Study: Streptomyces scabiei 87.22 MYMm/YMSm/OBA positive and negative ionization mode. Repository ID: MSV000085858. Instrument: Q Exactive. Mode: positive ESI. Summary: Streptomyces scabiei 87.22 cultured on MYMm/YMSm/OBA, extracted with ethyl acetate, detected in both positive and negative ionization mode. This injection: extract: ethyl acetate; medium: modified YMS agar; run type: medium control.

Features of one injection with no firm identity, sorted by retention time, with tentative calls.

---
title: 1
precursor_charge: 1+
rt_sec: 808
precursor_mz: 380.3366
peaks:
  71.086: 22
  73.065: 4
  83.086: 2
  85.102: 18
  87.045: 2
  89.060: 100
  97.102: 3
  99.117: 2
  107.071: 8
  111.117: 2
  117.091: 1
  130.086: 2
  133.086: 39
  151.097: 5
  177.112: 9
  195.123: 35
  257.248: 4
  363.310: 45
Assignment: [M+NH4]+ of C20H42O5; probably 3,6,9,12-Tetraoxatetracosan-1-ol, CCCCCCCCCCCCOCCOCCOCCOCCO or a near isomer. Likely class: Organooxygen compounds. (p = 0.82).
Chance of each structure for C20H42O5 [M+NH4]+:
3,6,9,12-Tetraoxatetracosan-1-ol, CCCCCCCCCCCCOCCOCCOCCOCCO, p=0.82
2-[2-[2-[2-(3-methylundecoxy)ethoxy]ethoxy]ethoxy]ethanol, CCCCCCCCC(C)CCOCCOCCOCCOCCO, p=0.06
other, p=0.12
Annotated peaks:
m/z 71.086 C5H11+
m/z 85.102 C6H13+
m/z 107.071 C4H11O3+
m/z 151.097 C6H15O4+
m/z 195.123 C8H19O5+
m/z 363.310 C20H43O5+ (loss of NH3)

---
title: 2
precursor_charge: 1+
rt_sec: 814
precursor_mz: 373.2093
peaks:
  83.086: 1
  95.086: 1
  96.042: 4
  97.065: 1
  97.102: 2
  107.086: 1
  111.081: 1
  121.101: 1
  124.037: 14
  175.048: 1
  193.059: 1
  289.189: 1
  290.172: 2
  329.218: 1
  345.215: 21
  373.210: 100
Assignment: Ion formula probably C19H30N2NaO4+. (p = 0.51).
Annotated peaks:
m/z 83.086 C6H11+
m/z 95.086 C7H11+
m/z 96.042 C3H7NNaO+
m/z 97.065 C6H9O+
m/z 97.102 C7H13+
m/z 111.081 C7H11O+
m/z 121.101 C9H13+
m/z 124.037 C4H7NNaO2+
m/z 175.048 C7H8N2NaO2+
m/z 193.059 C7H10N2NaO3+
m/z 290.172 C15H25NNaO3+ (loss of C4H5NO)
m/z 345.215 C18H30N2NaO3+ (loss of CO)
m/z 373.210 C19H30N2NaO4+ (precursor)

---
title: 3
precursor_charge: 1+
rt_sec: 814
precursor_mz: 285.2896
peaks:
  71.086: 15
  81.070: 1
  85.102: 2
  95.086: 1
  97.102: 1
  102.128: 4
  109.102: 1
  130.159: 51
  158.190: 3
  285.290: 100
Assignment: Ion C17H37N2O+, likely [M+H]+ of C17H36N2O; structure open. Likely class: Organic carbonic acids and derivatives. (p = 0.85).
Annotated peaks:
m/z 71.086 C5H11+
m/z 102.128 C6H16N+
m/z 130.159 C8H20N+
m/z 158.190 C10H24N+
m/z 285.290 C17H37N2O+ (precursor)

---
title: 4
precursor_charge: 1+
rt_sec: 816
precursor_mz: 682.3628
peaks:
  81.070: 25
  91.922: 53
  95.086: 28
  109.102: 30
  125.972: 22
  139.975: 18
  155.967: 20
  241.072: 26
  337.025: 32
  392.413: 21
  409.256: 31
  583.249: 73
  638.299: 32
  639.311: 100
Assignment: By mass alone: 109.102 C8H13+, 95.086 C7H11+, 81.070 C6H9+.

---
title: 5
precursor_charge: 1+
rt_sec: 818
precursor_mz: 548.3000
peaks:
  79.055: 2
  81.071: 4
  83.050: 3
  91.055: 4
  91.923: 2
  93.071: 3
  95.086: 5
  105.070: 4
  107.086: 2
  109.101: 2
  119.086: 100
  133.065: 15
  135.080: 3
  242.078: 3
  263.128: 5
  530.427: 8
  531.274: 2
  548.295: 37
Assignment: Ranked ion formulas (unconfirmed): C33H42NO6+ (69% of fragment height). If C33H42NO6+: peaks explained: 263.128 C15H19O4+, 133.065 C9H9O+, 119.086 C9H11+, 95.086 C7H11+, 91.055 C7H7+, 81.071 C6H9+.

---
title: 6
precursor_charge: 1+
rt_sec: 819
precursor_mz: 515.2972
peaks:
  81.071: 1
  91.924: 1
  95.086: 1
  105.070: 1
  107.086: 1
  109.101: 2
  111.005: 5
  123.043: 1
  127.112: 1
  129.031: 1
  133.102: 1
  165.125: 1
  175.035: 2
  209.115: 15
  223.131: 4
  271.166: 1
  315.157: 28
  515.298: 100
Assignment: Ion formula probably C28H44NaO7+. (p = 0.51).
Annotated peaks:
m/z 109.101 C8H13+
m/z 111.005 C3H4NaO3+
m/z 129.031 C7H6NaO+
m/z 209.115 C10H18NaO3+
m/z 223.131 C11H20NaO3+
m/z 271.166 C16H24NaO2+
m/z 315.157 C17H24NaO4+
m/z 515.298 C28H44NaO7+ (precursor)

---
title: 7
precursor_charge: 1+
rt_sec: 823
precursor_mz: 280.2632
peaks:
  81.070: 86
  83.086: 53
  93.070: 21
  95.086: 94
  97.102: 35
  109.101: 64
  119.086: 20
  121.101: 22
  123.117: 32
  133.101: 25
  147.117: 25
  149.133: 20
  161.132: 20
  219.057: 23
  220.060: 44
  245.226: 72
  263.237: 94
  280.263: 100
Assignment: Tentatively the lipid FA 18:2 amide (C18H33NO, [M+H]+). (p = 0.64).
Annotated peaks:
m/z 81.070 C6H9+
m/z 83.086 C6H11+
m/z 93.070 C7H9+
m/z 95.086 C7H11+
m/z 97.102 C7H13+
m/z 109.101 C8H13+
m/z 119.086 C9H11+
m/z 121.101 C9H13+
m/z 123.117 C9H15+
m/z 133.101 C10H13+
m/z 147.117 C11H15+
m/z 149.133 C11H17+
m/z 245.226 C18H29+ (loss of H2O + NH3)
m/z 263.237 C18H31O+ (loss of NH3)
m/z 280.263 C18H34NO+ (precursor)

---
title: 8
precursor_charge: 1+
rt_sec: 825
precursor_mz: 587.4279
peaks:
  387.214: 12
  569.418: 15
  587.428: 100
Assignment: Ion formula probably C34H60NaO6+. (p = 0.82).
Annotated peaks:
m/z 387.214 C21H32NaO5+
m/z 569.418 C34H58NaO5+ (loss of H2O)
m/z 587.428 C34H60NaO6+ (precursor)

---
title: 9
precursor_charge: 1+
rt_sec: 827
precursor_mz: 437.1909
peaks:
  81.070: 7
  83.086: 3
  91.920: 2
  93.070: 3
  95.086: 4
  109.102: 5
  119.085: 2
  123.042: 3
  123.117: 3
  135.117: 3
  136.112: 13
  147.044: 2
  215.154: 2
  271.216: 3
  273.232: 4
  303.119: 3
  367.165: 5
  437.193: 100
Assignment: By mass alone: 136.112 C9H14N+, 135.117 C10H15+, 123.117 C9H15+, 109.102 C8H13+, 95.086 C7H11+, 93.070 C7H9+, 83.086 C6H11+, 81.070 C6H9+.

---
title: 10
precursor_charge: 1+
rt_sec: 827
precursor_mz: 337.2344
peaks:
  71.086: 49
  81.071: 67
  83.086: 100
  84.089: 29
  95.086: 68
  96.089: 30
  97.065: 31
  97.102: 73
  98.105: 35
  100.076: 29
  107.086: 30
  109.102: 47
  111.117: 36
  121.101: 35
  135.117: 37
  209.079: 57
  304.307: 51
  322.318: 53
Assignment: By mass alone: 135.117 C10H15+, 121.101 C9H13+, 111.117 C8H15+, 109.102 C8H13+, 107.086 C8H11+, 100.076 C5H10NO+, 97.102 C7H13+, 95.086 C7H11+, 83.086 C6H11+.

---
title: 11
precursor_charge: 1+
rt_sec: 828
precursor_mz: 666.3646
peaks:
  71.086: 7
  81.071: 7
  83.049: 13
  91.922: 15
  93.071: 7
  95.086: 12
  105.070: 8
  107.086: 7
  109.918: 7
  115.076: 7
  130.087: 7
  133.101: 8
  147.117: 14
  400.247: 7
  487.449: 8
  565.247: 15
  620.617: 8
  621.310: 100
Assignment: By mass alone: 147.117 C11H15+, 133.101 C10H13+, 130.087 C6H12NO2+, 115.076 C6H11O2+, 107.086 C8H11+, 105.070 C8H9+, 95.086 C7H11+, 83.049 C5H7O+.

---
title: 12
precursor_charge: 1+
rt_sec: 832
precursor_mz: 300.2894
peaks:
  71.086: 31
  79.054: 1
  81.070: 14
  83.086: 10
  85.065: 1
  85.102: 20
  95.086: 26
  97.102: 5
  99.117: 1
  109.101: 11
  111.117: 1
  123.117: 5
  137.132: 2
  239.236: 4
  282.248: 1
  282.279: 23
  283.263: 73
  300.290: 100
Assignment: [M+H]+ of C18H37NO2; probably Palmitoylethanolamide, CCCCCCCCCCCCCCCC(=O)NCCO or a near isomer. Likely class: Organonitrogen compounds. (p = 0.75).
Chance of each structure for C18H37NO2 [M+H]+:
Palmitoylethanolamide, CCCCCCCCCCCCCCCC(=O)NCCO, p=0.75
2-aminoethyl hexadecanoate, CCCCCCCCCCCCCCCC(=O)OCCN, p=0.04
other, p=0.21
Annotated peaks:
m/z 71.086 C5H11+
m/z 81.070 C6H9+
m/z 83.086 C6H11+
m/z 85.102 C6H13+
m/z 95.086 C7H11+
m/z 97.102 C7H13+
m/z 109.101 C8H13+
m/z 123.117 C9H15+
m/z 239.236 C16H31O+ (loss of C2H7NO)
m/z 282.279 C18H36NO+ (loss of H2O)
m/z 283.263 C18H35O2+ (loss of NH3)
m/z 300.290 C18H38NO2+ (precursor)

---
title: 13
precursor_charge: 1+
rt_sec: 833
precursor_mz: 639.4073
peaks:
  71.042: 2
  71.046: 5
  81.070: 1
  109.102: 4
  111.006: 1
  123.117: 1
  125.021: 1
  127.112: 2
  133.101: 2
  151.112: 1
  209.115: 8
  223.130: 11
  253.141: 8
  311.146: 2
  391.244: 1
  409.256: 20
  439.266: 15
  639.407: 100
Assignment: By mass alone: 133.101 C10H13+, 127.112 C8H15O+, 109.102 C8H13+, 81.070 C6H9+. Ranked ion formulas (unconfirmed): C33H60NaO10+ (83% of fragment height).

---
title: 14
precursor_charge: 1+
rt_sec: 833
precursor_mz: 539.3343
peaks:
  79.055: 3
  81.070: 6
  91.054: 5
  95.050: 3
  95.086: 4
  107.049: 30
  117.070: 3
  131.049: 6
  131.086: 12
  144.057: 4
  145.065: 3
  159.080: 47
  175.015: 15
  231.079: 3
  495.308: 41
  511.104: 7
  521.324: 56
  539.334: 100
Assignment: Ion C31H48NaO6+, likely [M+Na]+ of C31H48O6; structure open. (p = 0.77).
Annotated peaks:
m/z 79.055 C6H7+
m/z 81.070 C6H9+
m/z 91.054 C7H7+
m/z 95.050 C6H7O+
m/z 95.086 C7H11+
m/z 107.049 C7H7O+
m/z 117.070 C9H9+
m/z 131.049 C9H7O+
m/z 131.086 C10H11+
m/z 145.065 C10H9O+
m/z 159.080 C11H11O+
m/z 495.308 C29H44NaO5+ (loss of C2H4O)
m/z 521.324 C31H46NaO5+ (loss of H2O)
m/z 539.334 C31H48NaO6+ (precursor)

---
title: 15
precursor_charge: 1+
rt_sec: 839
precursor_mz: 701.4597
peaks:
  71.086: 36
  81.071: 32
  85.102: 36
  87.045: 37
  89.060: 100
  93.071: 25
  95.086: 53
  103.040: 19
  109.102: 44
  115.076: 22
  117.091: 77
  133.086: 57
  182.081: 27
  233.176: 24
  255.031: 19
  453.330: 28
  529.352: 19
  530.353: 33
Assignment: By mass alone: 133.086 C6H13O3+, 117.091 C6H13O2+, 109.102 C8H13+, 89.060 C4H9O2+. Often a marker: 133.086 (polyethylene glycol unit), 89.060 (polyethylene glycol unit); isomers are possible.

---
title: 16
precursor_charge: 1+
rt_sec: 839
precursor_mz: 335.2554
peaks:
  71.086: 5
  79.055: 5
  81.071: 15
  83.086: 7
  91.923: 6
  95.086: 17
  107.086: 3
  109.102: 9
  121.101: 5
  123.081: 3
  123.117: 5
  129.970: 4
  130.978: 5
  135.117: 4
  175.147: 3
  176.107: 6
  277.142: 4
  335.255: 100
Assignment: By mass alone: 135.117 C10H15+, 123.117 C9H15+, 121.101 C9H13+, 109.102 C8H13+, 95.086 C7H11+, 83.086 C6H11+, 71.086 C5H11+.

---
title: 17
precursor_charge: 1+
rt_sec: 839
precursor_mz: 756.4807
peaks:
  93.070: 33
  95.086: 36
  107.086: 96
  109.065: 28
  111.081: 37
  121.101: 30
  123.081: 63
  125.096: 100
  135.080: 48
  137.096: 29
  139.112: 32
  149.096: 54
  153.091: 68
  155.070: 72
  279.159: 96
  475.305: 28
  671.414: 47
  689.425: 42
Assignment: By mass alone: 155.070 C8H11O3+, 149.096 C10H13O+, 139.112 C9H15O+, 137.096 C9H13O+, 135.080 C9H11O+, 125.096 C8H13O+, 123.081 C8H11O+, 121.101 C9H13+, 111.081 C7H11O+, 109.065 C7H9O+, 107.086 C8H11+, 95.086 C7H11+, 93.070 C7H9+.

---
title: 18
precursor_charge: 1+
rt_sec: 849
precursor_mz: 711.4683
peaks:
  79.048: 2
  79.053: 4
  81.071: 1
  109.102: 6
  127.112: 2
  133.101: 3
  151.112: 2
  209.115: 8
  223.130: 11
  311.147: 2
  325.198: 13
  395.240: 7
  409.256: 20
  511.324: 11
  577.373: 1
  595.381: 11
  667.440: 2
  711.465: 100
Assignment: By mass alone: 151.112 C10H15O+, 133.101 C10H13+, 127.112 C8H15O+, 109.102 C8H13+.

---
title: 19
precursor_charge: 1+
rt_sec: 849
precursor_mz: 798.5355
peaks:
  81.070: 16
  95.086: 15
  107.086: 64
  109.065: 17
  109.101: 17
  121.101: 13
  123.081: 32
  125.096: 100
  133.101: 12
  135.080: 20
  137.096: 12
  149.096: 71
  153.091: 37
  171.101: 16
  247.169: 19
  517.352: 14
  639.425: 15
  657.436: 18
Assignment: Tentatively COC(=O)C(C)C1OC(CC2CC(OC)C(C)C3(O2)OC(C)(C2CCC(C)(C4OC(C5OC(O)(COC(C)=O)C(C)CC5C)CC4C)O2)CC3C)CCC1C or a related isomer (C43H72O12, [M+NH4]+). (p = 0.51).
Chance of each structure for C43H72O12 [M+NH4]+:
COC(=O)C(C)C1OC(CC2CC(OC)C(C)C3(O2)OC(C)(C2CCC(C)(C4OC(C5OC(O)(COC(C)=O)C(C)CC5C)CC4C)O2)CC3C)CCC1C, p=0.13
COC1CC(CC2CCC(C)C(C(C)C(=O)O)O2)OC2(OC(C)(C3CCC(C)(C4OC(C5OC(COC(C)=O)(OC)C(C)CC5C)CC4C)O3)CC2C)C1C (in silico), p=0.03
other, p=0.84
Annotated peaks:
m/z 81.070 C6H9+
m/z 95.086 C7H11+
m/z 107.086 C8H11+
m/z 109.065 C7H9O+
m/z 109.101 C8H13+
m/z 121.101 C9H13+
m/z 123.081 C8H11O+
m/z 125.096 C8H13O+
m/z 133.101 C10H13+
m/z 135.080 C9H11O+
m/z 137.096 C9H13O+
m/z 149.096 C10H13O+
m/z 153.091 C9H13O2+
m/z 171.101 C9H15O3+
m/z 247.169 C16H23O2+
m/z 517.352 C31H49O6+

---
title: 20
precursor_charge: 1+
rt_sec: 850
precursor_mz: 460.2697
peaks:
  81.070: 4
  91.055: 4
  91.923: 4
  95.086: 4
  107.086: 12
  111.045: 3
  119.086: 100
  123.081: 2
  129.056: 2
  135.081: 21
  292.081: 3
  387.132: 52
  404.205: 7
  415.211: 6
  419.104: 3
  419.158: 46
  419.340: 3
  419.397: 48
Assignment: By mass alone: 135.081 C9H11O+, 119.086 C9H11+, 107.086 C8H11+.

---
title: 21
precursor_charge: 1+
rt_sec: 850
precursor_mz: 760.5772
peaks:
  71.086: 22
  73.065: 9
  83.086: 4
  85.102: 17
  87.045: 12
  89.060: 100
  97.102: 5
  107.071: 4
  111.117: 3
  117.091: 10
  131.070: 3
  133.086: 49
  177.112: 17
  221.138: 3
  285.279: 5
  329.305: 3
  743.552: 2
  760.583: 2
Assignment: Tentatively CCCCCCCCCCCCCCOCCOCCOCCOCCOCCOCCOCCOCCOCCOCCOCCOCCO or a related isomer (C38H78O13, [M+NH4]+). Likely class: Organooxygen compounds. (p = 0.52).
Chance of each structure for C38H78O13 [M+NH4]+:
CCCCCCCCCCCCCCOCCOCCOCCOCCOCCOCCOCCOCCOCCOCCOCCOCCO, p=0.52
other, p=0.48
Annotated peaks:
m/z 71.086 C5H11+
m/z 73.065 C4H9O+
m/z 83.086 C6H11+
m/z 85.102 C6H13+
m/z 87.045 C4H7O2+
m/z 89.060 C4H9O2+
m/z 97.102 C7H13+
m/z 117.091 C6H13O2+
m/z 133.086 C6H13O3+
m/z 177.112 C8H17O4+
m/z 285.279 C18H37O2+
m/z 760.583 C38H82NO13+ (precursor)

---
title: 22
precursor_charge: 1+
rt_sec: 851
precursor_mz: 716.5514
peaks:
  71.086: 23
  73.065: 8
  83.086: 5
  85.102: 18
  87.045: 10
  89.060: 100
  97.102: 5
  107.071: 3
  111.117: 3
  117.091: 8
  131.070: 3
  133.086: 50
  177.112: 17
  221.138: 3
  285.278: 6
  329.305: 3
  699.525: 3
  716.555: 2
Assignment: Tentatively CCCCCCCCCCCCCCOCCOCCOCCOCCOCCOCCOCCOCCOCCOCCOCCO or a related isomer (C36H74O12, [M+NH4]+). Likely class: Organooxygen compounds. (p = 0.69).
Chance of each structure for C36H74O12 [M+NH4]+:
CCCCCCCCCCCCCCOCCOCCOCCOCCOCCOCCOCCOCCOCCOCCOCCO, p=0.69
other, p=0.31
Annotated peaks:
m/z 71.086 C5H11+
m/z 73.065 C4H9O+
m/z 83.086 C6H11+
m/z 85.102 C6H13+
m/z 87.045 C4H7O2+
m/z 89.060 C4H9O2+
m/z 97.102 C7H13+
m/z 117.091 C6H13O2+
m/z 133.086 C6H13O3+
m/z 177.112 C8H17O4+
m/z 285.278 C18H37O2+
m/z 716.555 C36H78NO12+ (precursor)

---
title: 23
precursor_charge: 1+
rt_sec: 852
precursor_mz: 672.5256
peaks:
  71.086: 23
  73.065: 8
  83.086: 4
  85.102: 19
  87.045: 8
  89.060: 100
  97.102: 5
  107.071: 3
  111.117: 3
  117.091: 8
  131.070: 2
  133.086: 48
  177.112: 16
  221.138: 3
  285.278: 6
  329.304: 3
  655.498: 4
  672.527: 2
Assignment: Tentatively CCCCCCCCCCCCCCOCCOCCOCCOCCOCCOCCOCCOCCOCCOCCO or a related isomer (C34H70O11, [M+NH4]+). Likely class: Organooxygen compounds. (p = 0.58).
Chance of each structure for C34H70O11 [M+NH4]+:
CCCCCCCCCCCCCCOCCOCCOCCOCCOCCOCCOCCOCCOCCOCCO, p=0.58
other, p=0.42
Annotated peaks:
m/z 71.086 C5H11+
m/z 73.065 C4H9O+
m/z 83.086 C6H11+
m/z 85.102 C6H13+
m/z 87.045 C4H7O2+
m/z 89.060 C4H9O2+
m/z 97.102 C7H13+
m/z 117.091 C6H13O2+
m/z 133.086 C6H13O3+
m/z 177.112 C8H17O4+
m/z 285.278 C18H37O2+
m/z 672.527 C34H74NO11+ (precursor)

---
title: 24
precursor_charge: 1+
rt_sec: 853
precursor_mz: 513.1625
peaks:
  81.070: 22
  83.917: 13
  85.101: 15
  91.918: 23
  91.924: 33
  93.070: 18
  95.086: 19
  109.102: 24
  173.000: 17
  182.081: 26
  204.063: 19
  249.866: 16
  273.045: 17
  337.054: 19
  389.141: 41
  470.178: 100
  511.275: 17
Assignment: By mass alone: 109.102 C8H13+, 95.086 C7H11+, 93.070 C7H9+, 85.101 C6H13+, 81.070 C6H9+.

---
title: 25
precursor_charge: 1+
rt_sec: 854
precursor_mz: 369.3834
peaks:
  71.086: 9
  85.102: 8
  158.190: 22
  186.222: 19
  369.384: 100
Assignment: [M+H]+ of C23H48N2O; probably 1-decyl-3-dodecylurea, CCCCCCCCCCCCNC(=O)NCCCCCCCCCC or a near isomer. Likely class: Organic carbonic acids and derivatives. (p = 0.73).
Chance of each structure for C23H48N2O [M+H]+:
1-decyl-3-dodecylurea, CCCCCCCCCCCCNC(=O)NCCCCCCCCCC, p=0.73
other, p=0.27
Annotated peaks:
m/z 71.086 C5H11+
m/z 85.102 C6H13+
m/z 158.190 C10H24N+
m/z 186.222 C12H28N+
m/z 369.384 C23H49N2O+ (precursor)
